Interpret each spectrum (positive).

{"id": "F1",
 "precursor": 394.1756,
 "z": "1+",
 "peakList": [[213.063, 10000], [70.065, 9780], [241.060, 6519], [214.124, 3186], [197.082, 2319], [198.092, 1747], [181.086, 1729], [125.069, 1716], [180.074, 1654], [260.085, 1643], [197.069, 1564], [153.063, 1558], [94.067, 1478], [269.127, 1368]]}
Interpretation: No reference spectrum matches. Formula: undetermined. By mass alone: 70.065 C4H8N+. RT 161 s.

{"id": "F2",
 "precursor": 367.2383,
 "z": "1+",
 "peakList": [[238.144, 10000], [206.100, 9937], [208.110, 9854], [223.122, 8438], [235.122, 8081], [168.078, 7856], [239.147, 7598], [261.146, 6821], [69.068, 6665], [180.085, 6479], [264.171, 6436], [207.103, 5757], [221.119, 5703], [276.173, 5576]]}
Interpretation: [M+H]+ of C23H30N2O2; a weak lead is Fumigaclavine C, C=CC(C)(C)c1[nH]c2cccc3c2c1CC1C3C(OC(C)=O)C(C)CN1C or something close to it. Estimated probability 0.58. RT 163 s.
Assigned peaks: m/z 69.068 C5H9+; m/z 168.078 C12H10N+; m/z 208.110 C15H14N+; m/z 223.122 C15H15N2+; m/z 235.122 C16H15N2+; m/z 264.171 C19H22N+; m/z 276.173 C20H22N+
Candidates for C23H30N2O2 [M+H]+, with the chance of each: Fumigaclavine C, C=CC(C)(C)c1[nH]c2cccc3c2c1CC1C3C(OC(C)=O)C(C)CN1C 0.43; other 0.57

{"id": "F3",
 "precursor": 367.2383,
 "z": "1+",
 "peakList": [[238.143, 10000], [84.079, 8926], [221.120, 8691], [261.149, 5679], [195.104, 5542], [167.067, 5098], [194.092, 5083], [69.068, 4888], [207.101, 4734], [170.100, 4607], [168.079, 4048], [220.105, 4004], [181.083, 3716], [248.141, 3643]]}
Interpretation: Ion formula C23H31N2O2+; adduct and structure open. Some main peaks are unassigned, so the spectrum may be mixed. RT 164 s.

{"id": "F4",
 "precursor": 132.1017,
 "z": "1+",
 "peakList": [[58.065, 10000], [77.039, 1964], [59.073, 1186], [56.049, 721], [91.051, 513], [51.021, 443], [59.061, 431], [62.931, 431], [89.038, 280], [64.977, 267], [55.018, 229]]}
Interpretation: Likely formula C6H13NO2 ([M+H]+, ion C6H14NO2+). Estimated probability 0.73. RT 165 s.
Assigned peaks: m/z 51.021 C4H3+; m/z 56.049 C3H6N+; m/z 58.065 C3H8N+
Candidates, with the chance of each: Alanine betaine, CC(C(=O)[O-])[N+](C)(C)C as [M+H]+ 0.33; (2-methoxy-2-oxoethyl)-trimethylazanium, COC(=O)C[N+](C)(C)C as [M]+ 0.07; Beta-alanine betaine, C[N+](C)(C)CCC(=O)[O-] as [M+H]+ 0.04; (3-hydroxy-2-oxopropyl)-trimethylazanium, C[N+](C)(C)CC(=O)CO as [M]+ 0.04; other 0.52

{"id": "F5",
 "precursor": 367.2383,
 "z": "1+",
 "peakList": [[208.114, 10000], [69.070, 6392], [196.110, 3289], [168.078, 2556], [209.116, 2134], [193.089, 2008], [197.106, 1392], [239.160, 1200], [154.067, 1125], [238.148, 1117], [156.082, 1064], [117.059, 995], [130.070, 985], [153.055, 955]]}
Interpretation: Likely formula C23H30N2O2 ([M+H]+, ion C23H31N2O2+). RT 167 s.

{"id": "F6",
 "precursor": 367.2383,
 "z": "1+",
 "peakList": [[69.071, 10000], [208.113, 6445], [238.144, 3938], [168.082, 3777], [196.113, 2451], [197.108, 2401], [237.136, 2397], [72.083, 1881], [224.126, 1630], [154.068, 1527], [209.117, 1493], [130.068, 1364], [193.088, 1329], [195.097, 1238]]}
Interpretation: [M+H]+ of C23H30N2O2; a weak lead is Fumigaclavine C, C=CC(C)(C)c1[nH]c2cccc3c2c1CC1C3C(OC(C)=O)C(C)CN1C or something close to it. This scan alone may not settle the call. Estimated probability 0.52. RT 168 s.
Assigned peaks: m/z 69.071 C5H9+; m/z 168.082 C12H10N+; m/z 196.113 C14H14N+; m/z 197.108 C13H13N2+; m/z 208.113 C15H14N+; m/z 237.136 C16H17N2+
Candidates for C23H30N2O2 [M+H]+, with the chance of each: Fumigaclavine C, C=CC(C)(C)c1[nH]c2cccc3c2c1CC1C3C(OC(C)=O)C(C)CN1C 0.31; other 0.69

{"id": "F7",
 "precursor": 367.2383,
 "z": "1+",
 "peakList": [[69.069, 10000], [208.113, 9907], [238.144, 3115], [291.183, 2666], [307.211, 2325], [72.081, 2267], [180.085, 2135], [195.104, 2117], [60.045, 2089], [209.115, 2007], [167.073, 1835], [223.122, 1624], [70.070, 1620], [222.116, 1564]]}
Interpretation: Likely Fumigaclavine C, C=CC(C)(C)c1[nH]c2cccc3c2c1CC1C3C(OC(C)=O)C(C)CN1C (C23H30N2O2, [M+H]+). Estimated probability 0.79. RT 169 s.
Assigned peaks: m/z 60.045 C2H6NO+; m/z 69.069 C5H9+ (piece *C(C)(C)C=C); m/z 72.081 C4H10N+; m/z 208.113 C15H14N+; m/z 223.122 C15H15N2+; m/z 291.183 C20H23N2+
Candidates for C23H30N2O2 [M+H]+, with the chance of each: Fumigaclavine C, C=CC(C)(C)c1[nH]c2cccc3c2c1CC1C3C(OC(C)=O)C(C)CN1C 0.79; other 0.21

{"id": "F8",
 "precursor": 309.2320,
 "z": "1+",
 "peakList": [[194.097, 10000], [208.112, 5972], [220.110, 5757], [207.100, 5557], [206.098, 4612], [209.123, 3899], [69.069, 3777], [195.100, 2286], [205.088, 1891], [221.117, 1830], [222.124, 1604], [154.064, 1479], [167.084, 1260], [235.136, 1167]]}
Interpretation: Ion formula probably C21H29N2+. Some main peaks are unassigned, so the spectrum may be mixed. RT 170 s.

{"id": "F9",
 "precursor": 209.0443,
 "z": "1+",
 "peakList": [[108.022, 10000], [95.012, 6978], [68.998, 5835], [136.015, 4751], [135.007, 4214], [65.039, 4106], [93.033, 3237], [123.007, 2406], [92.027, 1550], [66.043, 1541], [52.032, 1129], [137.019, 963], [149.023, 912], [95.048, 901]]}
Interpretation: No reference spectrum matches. Formula candidates: C10H9O5+, score 0.89. Assuming C10H9O5+: assigned ions: 149.023 C8H5O3+, 95.048 C6H7O+, 95.012 C5H3O2+, 93.033 C6H5O+, 68.998 C3HO2+, 65.039 C5H5+. RT 178 s.

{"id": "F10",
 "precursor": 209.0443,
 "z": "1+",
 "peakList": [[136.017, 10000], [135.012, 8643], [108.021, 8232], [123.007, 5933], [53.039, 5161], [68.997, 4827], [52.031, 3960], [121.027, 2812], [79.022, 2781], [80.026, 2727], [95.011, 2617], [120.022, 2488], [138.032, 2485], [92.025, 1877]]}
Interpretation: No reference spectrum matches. Formula: undetermined. By mass alone: 53.039 C4H5+. RT 180 s.

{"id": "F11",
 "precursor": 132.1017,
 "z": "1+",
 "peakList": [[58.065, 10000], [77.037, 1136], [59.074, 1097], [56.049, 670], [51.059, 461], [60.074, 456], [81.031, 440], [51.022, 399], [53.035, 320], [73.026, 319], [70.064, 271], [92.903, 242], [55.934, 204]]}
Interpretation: Likely formula C6H13NO2 ([M+H]+, ion C6H14NO2+). Estimated probability 0.72. RT 180 s.
Assigned peaks: m/z 56.049 C3H6N+; m/z 58.065 C3H8N+
Candidates, with the chance of each: Alanine betaine, CC(C(=O)[O-])[N+](C)(C)C as [M+H]+ 0.32; (2-methoxy-2-oxoethyl)-trimethylazanium, COC(=O)C[N+](C)(C)C as [M]+ 0.07; Beta-alanine betaine, C[N+](C)(C)CCC(=O)[O-] as [M+H]+ 0.04; (3-hydroxy-2-oxopropyl)-trimethylazanium, C[N+](C)(C)CC(=O)CO as [M]+ 0.04; other 0.53

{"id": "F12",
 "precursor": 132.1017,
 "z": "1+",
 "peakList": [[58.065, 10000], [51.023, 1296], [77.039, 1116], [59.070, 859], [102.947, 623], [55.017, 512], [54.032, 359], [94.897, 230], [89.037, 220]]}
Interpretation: Likely formula C6H13NO2 ([M+H]+, ion C6H14NO2+). Estimated probability 0.73. RT 185 s.
Assigned peaks: m/z 51.023 C4H3+; m/z 55.017 C3H3O+; m/z 58.065 C3H8N+
Candidates, with the chance of each: Alanine betaine, CC(C(=O)[O-])[N+](C)(C)C as [M+H]+ 0.33; (2-methoxy-2-oxoethyl)-trimethylazanium, COC(=O)C[N+](C)(C)C as [M]+ 0.07; Beta-alanine betaine, C[N+](C)(C)CCC(=O)[O-] as [M+H]+ 0.04; (3-hydroxy-2-oxopropyl)-trimethylazanium, C[N+](C)(C)CC(=O)CO as [M]+ 0.04; other 0.52

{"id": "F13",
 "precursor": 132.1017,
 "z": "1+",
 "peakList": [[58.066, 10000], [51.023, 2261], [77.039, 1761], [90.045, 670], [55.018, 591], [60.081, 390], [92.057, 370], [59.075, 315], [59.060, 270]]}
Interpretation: Likely formula C6H13NO2 ([M+H]+, ion C6H14NO2+). Estimated probability 0.72. RT 186 s.
Assigned peaks: m/z 51.023 C4H3+; m/z 55.018 C3H3O+; m/z 58.066 C3H8N+
Candidates, with the chance of each: Alanine betaine, CC(C(=O)[O-])[N+](C)(C)C as [M+H]+ 0.32; (2-methoxy-2-oxoethyl)-trimethylazanium, COC(=O)C[N+](C)(C)C as [M]+ 0.07; Beta-alanine betaine, C[N+](C)(C)CCC(=O)[O-] as [M+H]+ 0.04; (3-hydroxy-2-oxopropyl)-trimethylazanium, C[N+](C)(C)CC(=O)CO as [M]+ 0.04; other 0.53

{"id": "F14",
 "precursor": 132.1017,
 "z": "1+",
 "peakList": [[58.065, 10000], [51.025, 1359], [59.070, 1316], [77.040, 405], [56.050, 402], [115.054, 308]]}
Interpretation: Ion formula C6H14NO2+; adduct and structure open. This scan alone may not settle the call. Estimated probability 0.98. RT 187 s.
Assigned peaks: m/z 56.050 C3H6N+; m/z 58.065 C3H8N+
Candidates, with the chance of each: Alanine betaine, CC(C(=O)[O-])[N+](C)(C)C as [M+H]+ 0.26; (2-methoxy-2-oxoethyl)-trimethylazanium, COC(=O)C[N+](C)(C)C as [M]+ 0.05; Beta-alanine betaine, C[N+](C)(C)CCC(=O)[O-] as [M+H]+ 0.04; (3-hydroxy-2-oxopropyl)-trimethylazanium, C[N+](C)(C)CC(=O)CO as [M]+ 0.03; other 0.62

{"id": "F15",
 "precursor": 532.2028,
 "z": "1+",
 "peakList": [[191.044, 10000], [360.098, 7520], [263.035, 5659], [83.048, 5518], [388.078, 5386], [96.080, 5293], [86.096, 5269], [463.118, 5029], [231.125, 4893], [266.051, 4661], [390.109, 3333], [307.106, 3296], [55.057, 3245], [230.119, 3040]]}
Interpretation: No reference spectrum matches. Formula: undetermined. By mass alone: 86.096 C5H12N+. RT 189 s.

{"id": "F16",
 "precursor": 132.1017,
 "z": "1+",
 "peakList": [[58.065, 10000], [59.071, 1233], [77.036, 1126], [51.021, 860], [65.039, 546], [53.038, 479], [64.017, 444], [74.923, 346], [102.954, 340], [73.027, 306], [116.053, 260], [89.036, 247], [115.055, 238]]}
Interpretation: Likely formula C6H13NO2 ([M+H]+, ion C6H14NO2+). Estimated probability 0.72. RT 190 s.
Assigned peaks: m/z 51.021 C4H3+; m/z 53.038 C4H5+; m/z 58.065 C3H8N+; m/z 65.039 C5H5+
Candidates, with the chance of each: Alanine betaine, CC(C(=O)[O-])[N+](C)(C)C as [M+H]+ 0.32; (2-methoxy-2-oxoethyl)-trimethylazanium, COC(=O)C[N+](C)(C)C as [M]+ 0.07; Beta-alanine betaine, C[N+](C)(C)CCC(=O)[O-] as [M+H]+ 0.04; (3-hydroxy-2-oxopropyl)-trimethylazanium, C[N+](C)(C)CC(=O)CO as [M]+ 0.04; other 0.53

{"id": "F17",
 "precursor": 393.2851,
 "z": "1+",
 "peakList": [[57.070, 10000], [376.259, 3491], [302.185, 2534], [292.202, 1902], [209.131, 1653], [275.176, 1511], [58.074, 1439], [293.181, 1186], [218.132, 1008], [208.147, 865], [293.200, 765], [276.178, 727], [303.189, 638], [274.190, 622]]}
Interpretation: Tentatively CC(C)(C)C(=O)Nc1cc(NC(=O)C(C)(C)C)cc(NC(=O)C(C)(C)C)c1 (C21H33N3O3, [M+NH4]+). Estimated probability 0.70. RT 192 s.
Assigned peaks: m/z 57.070 C4H9+; m/z 209.131 C16H17+; m/z 274.190 C16H24N3O+; m/z 275.176 C16H23N2O2+; m/z 292.202 C16H26N3O2+; m/z 293.200 C20H25N2+; m/z 376.259 C21H34N3O3+
Candidates for C21H33N3O3 [M+NH4]+, with the chance of each: CC(C)(C)C(=O)Nc1cc(NC(=O)C(C)(C)C)cc(NC(=O)C(C)(C)C)c1 0.70; CC(C)(C)C(=O)Nc1cccc(NC(=O)C(C)(C)C)c1NC(=O)C(C)(C)C 0.04; other 0.26

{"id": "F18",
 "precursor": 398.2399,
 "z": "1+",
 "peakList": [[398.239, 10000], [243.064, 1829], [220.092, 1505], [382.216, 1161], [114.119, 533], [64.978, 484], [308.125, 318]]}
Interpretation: Ion formula C21H33N3NaO3+; adduct and structure open. This ion alone may not settle the call. RT 196 s.

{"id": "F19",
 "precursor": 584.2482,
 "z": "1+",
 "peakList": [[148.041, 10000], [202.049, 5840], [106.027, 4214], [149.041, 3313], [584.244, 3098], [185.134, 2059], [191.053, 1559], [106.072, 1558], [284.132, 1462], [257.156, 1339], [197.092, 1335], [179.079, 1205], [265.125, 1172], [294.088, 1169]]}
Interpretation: Ion formula C31H38NO10+; adduct and structure open. Estimated probability 0.99. RT 197 s.
Assigned peaks: m/z 106.027 C6H4NO+; m/z 185.134 C14H17+; m/z 191.053 C7H11O6+; m/z 202.049 C11H8NO3+; m/z 265.125 C11H21O7+; m/z 284.132 C10H22NO8+; m/z 584.244 precursor

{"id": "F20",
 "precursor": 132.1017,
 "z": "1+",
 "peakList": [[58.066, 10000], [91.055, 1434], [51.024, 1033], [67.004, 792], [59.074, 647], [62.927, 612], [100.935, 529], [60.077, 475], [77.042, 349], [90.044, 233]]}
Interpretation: Ion formula C6H14NO2+; adduct and structure open. This scan alone may not settle the call. Estimated probability 0.98. RT 205 s.
Assigned peaks: m/z 51.024 C4H3+; m/z 58.066 C3H8N+
Candidates, with the chance of each: Alanine betaine, CC(C(=O)[O-])[N+](C)(C)C as [M+H]+ 0.30; (2-methoxy-2-oxoethyl)-trimethylazanium, COC(=O)C[N+](C)(C)C as [M]+ 0.06; Beta-alanine betaine, C[N+](C)(C)CCC(=O)[O-] as [M+H]+ 0.04; (3-hydroxy-2-oxopropyl)-trimethylazanium, C[N+](C)(C)CC(=O)CO as [M]+ 0.03; other 0.57

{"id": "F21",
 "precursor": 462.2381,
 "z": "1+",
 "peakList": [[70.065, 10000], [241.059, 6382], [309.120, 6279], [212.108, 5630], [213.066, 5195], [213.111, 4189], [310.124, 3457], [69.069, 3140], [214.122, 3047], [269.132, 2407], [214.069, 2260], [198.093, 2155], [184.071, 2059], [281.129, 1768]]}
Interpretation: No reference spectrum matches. Formula: undetermined. By mass alone: 70.065 C4H8N+, 69.069 C5H9+. RT 214 s.

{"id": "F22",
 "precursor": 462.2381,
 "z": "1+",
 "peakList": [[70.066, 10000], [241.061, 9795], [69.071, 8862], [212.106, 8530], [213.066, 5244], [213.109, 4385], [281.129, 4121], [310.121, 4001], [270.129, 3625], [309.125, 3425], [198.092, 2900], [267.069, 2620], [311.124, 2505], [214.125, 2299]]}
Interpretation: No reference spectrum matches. Formula: undetermined. By mass alone: 70.066 C4H8N+, 69.071 C5H9+. RT 215 s.

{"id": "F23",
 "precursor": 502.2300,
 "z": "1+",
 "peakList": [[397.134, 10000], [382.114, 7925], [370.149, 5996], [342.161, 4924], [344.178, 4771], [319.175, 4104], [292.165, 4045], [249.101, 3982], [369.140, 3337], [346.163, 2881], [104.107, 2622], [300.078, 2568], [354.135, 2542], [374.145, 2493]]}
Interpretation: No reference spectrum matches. Formula: undetermined. By mass alone: 104.107 C5H14NO+. RT 215 s.

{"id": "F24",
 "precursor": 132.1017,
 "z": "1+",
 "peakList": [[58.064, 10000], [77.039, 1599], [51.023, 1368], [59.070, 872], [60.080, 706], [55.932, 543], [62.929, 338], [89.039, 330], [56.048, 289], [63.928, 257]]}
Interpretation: Ion formula C6H14NO2+; adduct and structure open. This scan alone may not settle the call. Estimated probability 0.98. RT 224 s.
Assigned peaks: m/z 51.023 C4H3+; m/z 58.064 C3H8N+; m/z 60.080 C3H10N+
Candidates, with the chance of each: Alanine betaine, CC(C(=O)[O-])[N+](C)(C)C as [M+H]+ 0.26; (2-methoxy-2-oxoethyl)-trimethylazanium, COC(=O)C[N+](C)(C)C as [M]+ 0.05; Beta-alanine betaine, C[N+](C)(C)CCC(=O)[O-] as [M+H]+ 0.04; (3-hydroxy-2-oxopropyl)-trimethylazanium, C[N+](C)(C)CC(=O)CO as [M]+ 0.03; other 0.62

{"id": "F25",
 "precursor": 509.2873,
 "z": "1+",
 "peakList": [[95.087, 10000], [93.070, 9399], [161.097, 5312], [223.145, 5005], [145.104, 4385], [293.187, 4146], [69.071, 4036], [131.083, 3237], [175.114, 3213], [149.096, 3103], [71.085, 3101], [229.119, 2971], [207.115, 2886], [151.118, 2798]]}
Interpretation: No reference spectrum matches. Formula: undetermined. By mass alone: 93.070 C7H9+, 71.085 C5H11+, 69.071 C5H9+. RT 225 s.

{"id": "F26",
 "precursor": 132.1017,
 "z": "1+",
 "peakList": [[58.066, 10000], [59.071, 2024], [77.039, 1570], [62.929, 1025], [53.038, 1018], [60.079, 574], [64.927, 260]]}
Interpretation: [M+H]+ of C6H13NO2; a weak lead is Beta-alanine betaine, C[N+](C)(C)CCC(=O)[O-] or something close to it. Class: Organonitrogen compounds. Estimated probability 0.51. RT 226 s.
Assigned peaks: m/z 53.038 C4H5+; m/z 58.066 C3H8N+; m/z 60.079 C3H10N+
Candidates for C6H13NO2 [M+H]+, with the chance of each: Beta-alanine betaine, C[N+](C)(C)CCC(=O)[O-] 0.51; other 0.49

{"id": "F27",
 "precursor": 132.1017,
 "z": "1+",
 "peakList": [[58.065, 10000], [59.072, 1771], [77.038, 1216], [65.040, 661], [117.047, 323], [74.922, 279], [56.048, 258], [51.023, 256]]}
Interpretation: Likely formula C6H13NO2 ([M+H]+, ion C6H14NO2+). Estimated probability 0.74. RT 232 s.
Assigned peaks: m/z 58.065 C3H8N+; m/z 65.040 C5H5+
Candidates, with the chance of each: Alanine betaine, CC(C(=O)[O-])[N+](C)(C)C as [M+H]+ 0.33; (2-methoxy-2-oxoethyl)-trimethylazanium, COC(=O)C[N+](C)(C)C as [M]+ 0.07; Beta-alanine betaine, C[N+](C)(C)CCC(=O)[O-] as [M+H]+ 0.04; (3-hydroxy-2-oxopropyl)-trimethylazanium, C[N+](C)(C)CC(=O)CO as [M]+ 0.04; other 0.52

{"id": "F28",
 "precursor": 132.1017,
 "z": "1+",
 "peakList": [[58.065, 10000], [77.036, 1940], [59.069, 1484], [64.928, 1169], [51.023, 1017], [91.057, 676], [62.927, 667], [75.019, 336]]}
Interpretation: Ion formula C6H14NO2+; adduct and structure open. This scan alone may not settle the call. Estimated probability 0.98. RT 243 s.
Assigned peaks: m/z 51.023 C4H3+; m/z 58.065 C3H8N+
Candidates, with the chance of each: Beta-alanine betaine, C[N+](C)(C)CCC(=O)[O-] as [M]+ 0.23; Alanine betaine, CC(C(=O)[O-])[N+](C)(C)C as [M+H]+ 0.06; (3-hydroxy-2-oxopropyl)-trimethylazanium, C[N+](C)(C)CC(=O)CO as [M]+ 0.05; (2-methoxy-2-oxoethyl)-trimethylazanium, COC(=O)C[N+](C)(C)C as [M]+ 0.04; other 0.62

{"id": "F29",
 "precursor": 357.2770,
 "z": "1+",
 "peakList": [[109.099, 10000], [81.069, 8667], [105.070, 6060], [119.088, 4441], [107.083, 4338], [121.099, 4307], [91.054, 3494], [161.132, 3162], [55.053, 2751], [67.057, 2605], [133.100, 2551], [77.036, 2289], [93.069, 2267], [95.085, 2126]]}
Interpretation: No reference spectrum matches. Formula: undetermined. By mass alone: 55.053 C4H7+. RT 246 s.

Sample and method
Organisms in the study include: Scopulariopsis sp, Beauveria sp.
Acquired on: 6545 Quadrupole Time-of-Flight
This injection: strain: CMB-F036; extract: ethyl acetate; material: fungal culture extract
Study: FISH LIBRARY Lipodepsipeptides
MassIVE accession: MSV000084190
